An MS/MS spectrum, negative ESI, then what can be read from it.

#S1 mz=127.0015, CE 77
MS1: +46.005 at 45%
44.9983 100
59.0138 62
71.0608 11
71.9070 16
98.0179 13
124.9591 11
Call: Reads as salt cluster ion (C3H4O4Na-). Observed at 977 s.

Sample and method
Acquired on: Thermo Orbitrap Exploris 240
Run type: pooled QC
Run details: material: Bacterial cells
Data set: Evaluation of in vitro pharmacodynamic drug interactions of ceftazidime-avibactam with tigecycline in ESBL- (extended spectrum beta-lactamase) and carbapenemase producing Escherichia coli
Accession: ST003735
